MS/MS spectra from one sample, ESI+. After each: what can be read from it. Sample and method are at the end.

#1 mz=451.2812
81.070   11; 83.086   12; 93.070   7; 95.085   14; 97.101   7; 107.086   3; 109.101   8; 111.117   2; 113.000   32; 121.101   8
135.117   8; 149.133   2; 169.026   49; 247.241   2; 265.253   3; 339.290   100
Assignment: Tentatively CCCCCCCCC=CCCCCCCCC(=O)OCC(O)COP(=O)(O)OC or a related isomer (C22H43O7P, [M+H]+). Likely class: Glycerophospholipids. (p = 0.63). Retention 5.3 min.
Structure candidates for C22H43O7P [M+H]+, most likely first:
- CCCCCCCCC=CCCCCCCCC(=O)OCC(O)COP(=O)(O)OC, p=63%
- CCCCCCCCC=CCCCCCCCC(=O)OC(CO)COP(=O)(O)OC, p=8%
- none of these, p=29%
Peaks:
- 81.070 = C6H9+
- 83.086 = C6H11+
- 93.070 = C7H9+
- 95.085 = C7H11+
- 97.101 = C7H13+
- 109.101 = C8H13+
- 113.000 = CH6O4P+
- 121.101 = C9H13+
- 135.117 = C10H15+
- 169.026 = C4H10O5P+
- 339.290 = C21H39O3+

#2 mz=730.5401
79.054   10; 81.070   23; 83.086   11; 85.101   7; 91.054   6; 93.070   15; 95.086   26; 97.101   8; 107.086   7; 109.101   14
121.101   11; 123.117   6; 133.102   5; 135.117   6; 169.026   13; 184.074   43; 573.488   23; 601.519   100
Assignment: Likely formula C40H76NO8P ([M+H]+, ion C40H77NO8P+). (p = 0.90). Retention 5.4 min.
Structure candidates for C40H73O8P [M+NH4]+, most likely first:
- CCC=CCC=CCC=CCCCCCCCC(=O)OC(COC(=O)CCCCCCCCCCCCCCCCC)COP(=O)(O)OC, p=19%
- none of these, p=81%
Peaks:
- 79.054 = C6H7+
- 81.070 = C6H9+
- 83.086 = C6H11+
- 85.101 = C6H13+
- 91.054 = C7H7+
- 93.070 = C7H9+
- 95.086 = C7H11+
- 97.101 = C7H13+
- 107.086 = C8H11+
- 109.101 = C8H13+
- 121.101 = C9H13+
- 123.117 = C9H15+
- 133.102 = C10H13+
- 135.117 = C10H15+
- 169.026 = C4H10O5P+
- 184.074 = C5H15NO4P+
- 573.488 = C37H65O4+
- 601.519 = C39H69O4+

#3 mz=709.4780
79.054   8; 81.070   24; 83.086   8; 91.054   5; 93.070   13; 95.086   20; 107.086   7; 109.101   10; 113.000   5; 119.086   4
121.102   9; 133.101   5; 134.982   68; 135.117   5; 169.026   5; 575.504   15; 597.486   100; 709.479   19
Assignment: Likely formula C38H71O8P ([M+Na]+, ion C38H71NaO8P+). (p = 0.96). Retention 5.4 min.
Structure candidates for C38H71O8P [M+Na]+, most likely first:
- CCCCCC=CCC=CCCCCCCCC(=O)OC(COC(=O)CCCCCCCCCCCCCCC)COP(=O)(O)OC, p=30%
- CCCCCC=CCC=CCCCCCCCC(=O)OCC(COP(=O)(O)OC)OC(=O)CCCCCCCCCCCCCCC (in silico), p=5%
- CCCCCCC=CCC=CCCCCCCCC(=O)OC(COC(=O)CCCCCCCCCCCCCC)COP(=O)(O)OC, p=4%
- CCCCCC=CCC=CCCCCCCCCCC(=O)OC(COC(=O)CCCCCCCCCCCCC)COP(=O)(O)OC, p=3%
- none of these, p=58%
Peaks:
- 79.054 = C6H7+
- 81.070 = C6H9+
- 83.086 = C6H11+
- 91.054 = C7H7+
- 93.070 = C7H9+
- 95.086 = C7H11+
- 107.086 = C8H11+
- 109.101 = C8H13+
- 119.086 = C9H11+
- 121.102 = C9H13+
- 133.101 = C10H13+
- 134.982 = CH5NaO4P+
- 135.117 = C10H15+
- 575.504 = C37H67O4+
- 709.479 = C38H71NaO8P+ precursor

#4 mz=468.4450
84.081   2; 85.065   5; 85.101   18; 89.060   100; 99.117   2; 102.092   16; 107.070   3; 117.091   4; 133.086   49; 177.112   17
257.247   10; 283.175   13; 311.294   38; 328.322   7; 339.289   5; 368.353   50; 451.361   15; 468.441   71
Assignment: By mass alone: 133.086 C6H13O3+, 102.092 C5H12NO+, 89.060 C4H9O2+, 85.101 C6H13+. Often a marker: 133.086 (polyethylene glycol unit), 89.060 (polyethylene glycol unit); isomers are possible. Retention 5.5 min.

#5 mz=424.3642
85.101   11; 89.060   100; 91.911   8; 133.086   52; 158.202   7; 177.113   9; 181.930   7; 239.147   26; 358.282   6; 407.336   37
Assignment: [M+NH4]+ of C22H46O6; probably Laureth-5, CCCCCCCCCCCCOCCOCCOCCOCCOCCO or a near isomer. (p = 0.80). Retention 5.5 min.
Structure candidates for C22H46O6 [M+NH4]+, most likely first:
- Laureth-5, CCCCCCCCCCCCOCCOCCOCCOCCOCCO, p=80%
- none of these, p=20%
Peaks:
- 85.101 = C6H13+
- 407.336 = C22H47O6+ (loss of NH3)

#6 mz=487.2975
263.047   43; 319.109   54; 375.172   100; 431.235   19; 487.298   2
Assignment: Tentatively CC(C)(C)c1cc2c(c(C(C)(C)C)c1)OP(=O)(O)Oc1c(cc(C(C)(C)C)cc1C(C)(C)C)C2 (C29H43O4P, [M+H]+). (p = 0.54). Retention 5.5 min.
Structure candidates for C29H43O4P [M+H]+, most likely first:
- CC(C)(C)c1cc2c(c(C(C)(C)C)c1)OP(=O)(O)Oc1c(cc(C(C)(C)C)cc1C(C)(C)C)C2, p=54%
- CC(C)(C)c1ccc2c(C(C)(C)C)c1Cc1c(C(C)(C)C)ccc(c1C(C)(C)C)OP(=O)(O)O2, p=4%
- COP1(=O)Oc2c(cc(C(C)(C)C)cc2C(C)(C)C)-c2cc(C(C)(C)C)cc(C(C)(C)C)c2O1, p=4%
- CC(C)(C)c1cc2c(c(C(C)(C)C)c1)Cc1c(cc(C(C)(C)C)cc1C(C)(C)C)OP(=O)(O)O2, p=4%
- none of these, p=34%
Peaks:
- 263.047 = C13H12O4P+
- 319.109 = C17H20O4P+
- 375.172 = C21H28O4P+
- 431.235 = C25H36O4P+ (loss of C4H8)
- 487.298 = C29H44O4P+ precursor

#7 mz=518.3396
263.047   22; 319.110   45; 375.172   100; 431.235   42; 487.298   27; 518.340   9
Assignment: Candidate ion formulas, none certain: C30H49NO4P+, score 0.33. Mass differences fit CH5N to 487.298. Retention 5.5 min.

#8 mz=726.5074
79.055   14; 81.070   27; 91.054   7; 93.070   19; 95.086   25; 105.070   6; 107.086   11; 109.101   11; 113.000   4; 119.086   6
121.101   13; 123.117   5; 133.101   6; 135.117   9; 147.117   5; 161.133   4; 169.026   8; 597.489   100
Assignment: Tentatively CCC=CCC=CCC=CCCCCCCCC(=O)OC(COC(=O)CCCCCCCC=CCC=CCCCCC)COP(=O)(O)OC or a related isomer (C40H69O8P, [M+NH4]+). (p = 0.66). Retention 5.5 min.
Structure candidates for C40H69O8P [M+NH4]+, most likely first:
- CCC=CCC=CCC=CCCCCCCCC(=O)OC(COC(=O)CCCCCCCC=CCC=CCCCCC)COP(=O)(O)OC, p=66%
- CCC=CCC=CCC=CCCCCCCCCCC(=O)OC(COC(=O)CCCCCCCC=CCC=CCCC)COP(=O)(O)OC, p=4%
- none of these, p=30%
Peaks:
- 79.055 = C6H7+
- 81.070 = C6H9+
- 91.054 = C7H7+
- 93.070 = C7H9+
- 95.086 = C7H11+
- 105.070 = C8H9+
- 107.086 = C8H11+
- 109.101 = C8H13+
- 113.000 = CH6O4P+
- 119.086 = C9H11+
- 121.101 = C9H13+
- 123.117 = C9H15+
- 133.101 = C10H13+
- 135.117 = C10H15+
- 147.117 = C11H15+
- 161.133 = C12H17+
- 169.026 = C4H10O5P+
- 597.489 = C39H65O4+

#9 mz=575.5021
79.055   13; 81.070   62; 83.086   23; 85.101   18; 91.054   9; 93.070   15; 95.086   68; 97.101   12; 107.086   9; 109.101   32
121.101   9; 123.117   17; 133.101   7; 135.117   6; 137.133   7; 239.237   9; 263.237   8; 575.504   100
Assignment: Tentative composition C37H67O4+. The call may need more than this one scan. (p = 0.68). Retention 5.5 min.
Peaks:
- 79.055 = C6H7+
- 81.070 = C6H9+
- 83.086 = C6H11+
- 85.101 = C6H13+
- 91.054 = C7H7+
- 93.070 = C7H9+
- 95.086 = C7H11+
- 97.101 = C7H13+
- 107.086 = C8H11+
- 109.101 = C8H13+
- 121.101 = C9H13+
- 123.117 = C9H15+
- 133.101 = C10H13+
- 135.117 = C10H15+
- 137.133 = C10H17+
- 239.237 = C16H31O+
- 263.237 = C18H31O+
- 575.504 = C37H67O4+ precursor

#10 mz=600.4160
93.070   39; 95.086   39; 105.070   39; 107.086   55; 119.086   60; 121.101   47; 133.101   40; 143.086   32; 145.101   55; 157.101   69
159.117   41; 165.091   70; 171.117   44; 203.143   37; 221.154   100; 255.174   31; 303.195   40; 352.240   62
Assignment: Tentative composition C40H55O4+. What was isolated is the M+1 isotope of that ion. (p = 0.76). Retention 5.5 min.

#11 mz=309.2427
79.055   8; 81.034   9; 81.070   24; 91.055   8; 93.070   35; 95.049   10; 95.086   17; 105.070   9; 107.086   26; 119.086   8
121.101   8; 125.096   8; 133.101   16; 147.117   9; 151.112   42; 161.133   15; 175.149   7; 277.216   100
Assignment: Likely the lipid FA 18:3;O methyl ester (C19H32O3, [M+H]+). (p = 0.73). Retention 5.6 min.
Peaks:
- 79.055 = C6H7+
- 81.034 = C5H5O+
- 81.070 = C6H9+
- 91.055 = C7H7+
- 93.070 = C7H9+
- 95.049 = C6H7O+
- 95.086 = C7H11+
- 105.070 = C8H9+
- 107.086 = C8H11+
- 119.086 = C9H11+
- 121.101 = C9H13+
- 125.096 = C8H13O+
- 133.101 = C10H13+
- 147.117 = C11H15+
- 151.112 = C10H15O+
- 161.133 = C12H17+
- 175.149 = C13H19+
- 277.216 = C18H29O2+ (loss of CH4O)

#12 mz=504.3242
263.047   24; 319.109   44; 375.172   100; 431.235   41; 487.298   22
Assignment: Tentatively CC(C)(C)c1cc2c(c(C(C)(C)C)c1)OP(=O)(O)Oc1c(cc(C(C)(C)C)cc1C(C)(C)C)C2 (C29H43O4P, [M+NH4]+). (p = 0.63). Retention 5.6 min.
Structure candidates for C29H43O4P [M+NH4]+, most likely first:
- CC(C)(C)c1cc2c(c(C(C)(C)C)c1)OP(=O)(O)Oc1c(cc(C(C)(C)C)cc1C(C)(C)C)C2, p=63%
- none of these, p=37%
Peaks:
- 263.047 = C13H12O4P+
- 319.109 = C17H20O4P+
- 375.172 = C21H28O4P+
- 431.235 = C25H36O4P+ (loss of C4H11N)
- 487.298 = C29H44O4P+ (loss of NH3)

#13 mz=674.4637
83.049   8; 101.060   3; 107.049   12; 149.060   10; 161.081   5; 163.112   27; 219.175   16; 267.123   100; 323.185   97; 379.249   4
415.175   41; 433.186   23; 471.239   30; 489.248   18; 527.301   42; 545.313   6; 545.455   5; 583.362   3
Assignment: [M+NH4]+ of C39H60O8, probably CC(C)(C)c1cc(CCC(=O)OCC(CO)(CO)COC(=O)CCc2cc(C(C)(C)C)c(O)c(C(C)(C)C)c2)cc(C(C)(C)C)c1O. (p = 0.77). Retention 5.6 min.
Structure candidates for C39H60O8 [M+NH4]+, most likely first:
- CC(C)(C)c1cc(CCC(=O)OCC(CO)(CO)COC(=O)CCc2cc(C(C)(C)C)c(O)c(C(C)(C)C)c2)cc(C(C)(C)C)c1O, p=77%
- none of these, p=23%
Peaks:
- 83.049 = C5H7O+
- 107.049 = C7H7O+ hydroxybenzyl
- 149.060 = C9H9O2+
- 161.081 = C7H13O4+
- 163.112 = C11H15O+
- 219.175 = C15H23O+
- 267.123 = C14H19O5+
- 323.185 = C18H27O5+
- 379.249 = C22H35O5+
- 433.186 = C23H29O8+
- 489.248 = C27H37O8+
- 545.313 = C31H45O8+
- 545.455 = C35H61O4+

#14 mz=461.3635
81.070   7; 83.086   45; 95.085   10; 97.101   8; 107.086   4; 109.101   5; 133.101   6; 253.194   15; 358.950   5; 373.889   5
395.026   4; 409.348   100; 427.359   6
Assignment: Composition C29H49O4+; not identified further. Retention 5.6 min.

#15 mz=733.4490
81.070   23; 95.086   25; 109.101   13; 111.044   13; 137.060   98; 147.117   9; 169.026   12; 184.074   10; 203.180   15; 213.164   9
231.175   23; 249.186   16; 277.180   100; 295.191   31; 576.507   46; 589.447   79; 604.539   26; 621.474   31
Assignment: By mass alone: 147.117 C11H15+, 137.060 C8H9O2+, 111.044 C6H7O2+, 109.101 C8H13+, 95.086 C7H11+, 81.070 C6H9+. Retention 5.6 min.

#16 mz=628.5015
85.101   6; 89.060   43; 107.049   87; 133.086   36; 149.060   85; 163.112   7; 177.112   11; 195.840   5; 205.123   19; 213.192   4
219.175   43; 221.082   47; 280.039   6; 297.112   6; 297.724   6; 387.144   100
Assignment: Composition C32H70NO10+; not identified further. This scan alone may not settle the call. (p = 0.93). Retention 5.7 min.
Peaks:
- 85.101 = C6H13+
- 89.060 = C4H9O2+
- 107.049 = C7H7O+
- 133.086 = C6H13O3+
- 149.060 = C9H9O2+
- 163.112 = C11H15O+
- 177.112 = C8H17O4+
- 205.123 = C13H17O2+
- 219.175 = C15H23O+
- 221.082 = C12H13O4+

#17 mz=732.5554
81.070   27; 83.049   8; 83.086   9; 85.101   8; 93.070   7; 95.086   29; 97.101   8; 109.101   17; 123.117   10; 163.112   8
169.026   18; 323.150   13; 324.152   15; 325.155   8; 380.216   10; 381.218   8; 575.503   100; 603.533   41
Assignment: Likely formula C40H75O8P ([M+NH4]+, ion C40H79NO8P+). Likely class: Glycerophospholipids. (p = 0.95). Retention 5.7 min.
Structure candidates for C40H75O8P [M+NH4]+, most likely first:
- CCCCCC=CCC=CCCCCCCCC(=O)OC(COC(=O)CCCCCCCCCCCCCCC)COP(=O)(O)OCCC, p=30%
- CCCCCC=CCC=CCCCCCCCCCC(=O)OC(COC(=O)CCCCCCCCCCCCCCC)COP(=O)(O)OC, p=15%
- CCCCCCCCC=CCCCCCCCC(=O)OCC(COP(=O)(O)OC)OC(=O)CCCCCCCC=CCCCCCCCC, p=12%
- none of these, p=43%
Peaks:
- 81.070 = C6H9+
- 83.049 = C5H7O+
- 83.086 = C6H11+
- 85.101 = C6H13+
- 93.070 = C7H9+
- 95.086 = C7H11+
- 97.101 = C7H13+
- 109.101 = C8H13+
- 123.117 = C9H15+
- 163.112 = C11H15O+
- 169.026 = C4H10O5P+
- 575.503 = C37H67O4+
- 603.533 = C39H71O4+

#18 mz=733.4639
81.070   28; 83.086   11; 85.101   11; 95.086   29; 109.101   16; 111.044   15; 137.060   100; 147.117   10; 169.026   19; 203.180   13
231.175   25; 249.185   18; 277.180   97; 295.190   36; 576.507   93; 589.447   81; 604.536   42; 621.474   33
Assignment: By mass alone: 147.117 C11H15+, 111.044 C6H7O2+, 109.101 C8H13+, 95.086 C7H11+, 85.101 C6H13+, 83.086 C6H11+, 81.070 C6H9+. Retention 5.7 min.

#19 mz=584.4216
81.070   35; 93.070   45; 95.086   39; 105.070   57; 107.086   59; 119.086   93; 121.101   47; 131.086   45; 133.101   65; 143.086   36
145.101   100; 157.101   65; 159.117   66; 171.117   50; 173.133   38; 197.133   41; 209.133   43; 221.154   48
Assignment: Candidate ion formulas, none certain: C38H54N3O2+, score 0.40. By mass alone: 173.133 C13H17+, 171.117 C13H15+, 159.117 C12H15+, 157.101 C12H13+, 145.101 C11H13+, 143.086 C11H11+, 133.101 C10H13+, 131.086 C10H11+, 121.101 C9H13+, 119.086 C9H11+, 107.086 C8H11+, 105.070 C8H9+, 95.086 C7H11+, 93.070 C7H9+, 81.070 C6H9+. Retention 5.8 min.

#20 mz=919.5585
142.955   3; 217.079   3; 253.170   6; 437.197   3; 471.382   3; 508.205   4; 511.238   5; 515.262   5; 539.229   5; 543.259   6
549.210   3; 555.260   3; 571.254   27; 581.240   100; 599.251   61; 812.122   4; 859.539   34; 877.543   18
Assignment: Tentative composition C55H75N4O8+. (p = 0.63). Retention 5.8 min.
Peaks:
- 253.170 = C17H21N2+
- 511.238 = C35H31N2O2+
- 539.229 = C31H31N4O5+
- 543.259 = C31H35N4O5+
- 571.254 = C32H35N4O6+
- 581.240 = C33H33N4O6+
- 599.251 = C33H35N4O7+
- 859.539 = C53H71N4O6+ (loss of C2H4O2)

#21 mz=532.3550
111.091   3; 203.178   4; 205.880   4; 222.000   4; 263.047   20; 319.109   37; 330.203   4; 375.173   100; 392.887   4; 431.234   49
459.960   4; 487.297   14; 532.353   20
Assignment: Candidate ion formulas, none certain: C31H51NO4P+, score 0.20. Mass differences fit C2H7N to 487.297. Retention 5.9 min.

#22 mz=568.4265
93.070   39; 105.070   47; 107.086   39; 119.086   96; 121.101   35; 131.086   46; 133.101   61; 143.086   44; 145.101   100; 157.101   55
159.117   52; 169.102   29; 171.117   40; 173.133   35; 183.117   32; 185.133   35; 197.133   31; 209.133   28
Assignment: Candidate ion formulas, none certain: C38H54N3O+, score 0.39. By mass alone: 173.133 C13H17+, 171.117 C13H15+, 169.102 C13H13+, 159.117 C12H15+, 157.101 C12H13+, 145.101 C11H13+, 143.086 C11H11+, 133.101 C10H13+, 131.086 C10H11+, 121.101 C9H13+, 119.086 C9H11+, 107.086 C8H11+, 105.070 C8H9+, 93.070 C7H9+. Retention 5.9 min.

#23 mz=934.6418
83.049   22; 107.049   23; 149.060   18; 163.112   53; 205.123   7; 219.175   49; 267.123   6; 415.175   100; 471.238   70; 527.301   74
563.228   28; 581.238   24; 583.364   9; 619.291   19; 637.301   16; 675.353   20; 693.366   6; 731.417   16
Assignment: [M+NH4]+ of C56H84O10, probably CC(C)(C)c1cc(CCC(=O)OCC(CO)(COC(=O)CCc2cc(C(C)(C)C)c(O)c(C(C)(C)C)c2)COC(=O)CCc2cc(C(C)(C)C)c(O)c(C(C)(C)C)c2)cc(C(C)(C)C)c1O. (p = 0.75). Retention 5.9 min.
Structure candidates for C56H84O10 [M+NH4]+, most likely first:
- CC(C)(C)c1cc(CCC(=O)OCC(CO)(COC(=O)CCc2cc(C(C)(C)C)c(O)c(C(C)(C)C)c2)COC(=O)CCc2cc(C(C)(C)C)c(O)c(C(C)(C)C)c2)cc(C(C)(C)C)c1O, p=75%
- none of these, p=25%
Peaks:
- 83.049 = C5H7O+
- 107.049 = C7H7O+ hydroxybenzyl
- 149.060 = C9H9O2+
- 163.112 = C11H15O+
- 205.123 = C13H17O2+
- 219.175 = C15H23O+
- 267.123 = C14H19O5+
- 415.175 = C23H27O7+
- 471.238 = C27H35O7+
- 527.301 = C31H43O7+
- 581.238 = C32H37O10+
- 583.364 = C35H51O7+
- 637.301 = C36H45O10+
- 693.366 = C40H53O10+

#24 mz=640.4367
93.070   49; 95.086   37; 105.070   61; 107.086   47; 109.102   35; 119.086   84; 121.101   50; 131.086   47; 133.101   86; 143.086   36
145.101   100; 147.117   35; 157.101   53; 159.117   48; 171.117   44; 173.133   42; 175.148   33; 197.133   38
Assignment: Tentative composition C42H58NO4+. (p = 0.72). Retention 6.0 min.
Peaks:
- 93.070 = C7H9+
- 95.086 = C7H11+
- 105.070 = C8H9+
- 107.086 = C8H11+
- 109.102 = C8H13+
- 119.086 = C9H11+
- 121.101 = C9H13+
- 131.086 = C10H11+
- 133.101 = C10H13+
- 143.086 = C11H11+
- 145.101 = C11H13+
- 147.117 = C11H15+
- 157.101 = C12H13+
- 159.117 = C12H15+
- 171.117 = C13H15+
- 173.133 = C13H17+
- 175.148 = C13H19+
- 197.133 = C15H17+

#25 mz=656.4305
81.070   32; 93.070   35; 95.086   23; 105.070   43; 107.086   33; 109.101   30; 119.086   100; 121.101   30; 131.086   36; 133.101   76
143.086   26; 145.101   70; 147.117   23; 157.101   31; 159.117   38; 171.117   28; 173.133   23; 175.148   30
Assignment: Candidate ion formulas, none certain: C35H63NO8P+, score 0.17. By mass alone: 173.133 C13H17+, 171.117 C13H15+, 159.117 C12H15+, 157.101 C12H13+, 147.117 C11H15+, 145.101 C11H13+, 133.101 C10H13+, 131.086 C10H11+, 121.101 C9H13+, 119.086 C9H11+, 109.101 C8H13+, 107.086 C8H11+, 105.070 C8H9+, 95.086 C7H11+, 93.070 C7H9+, 81.070 C6H9+. Retention 6.0 min.

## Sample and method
Species: Cucumis melo
Acquired on: Q Exactive
Treatment: Bacillus FZB42
Material: stem 2
Title: bacterized plants
Tags: Bacterized plants
Accession: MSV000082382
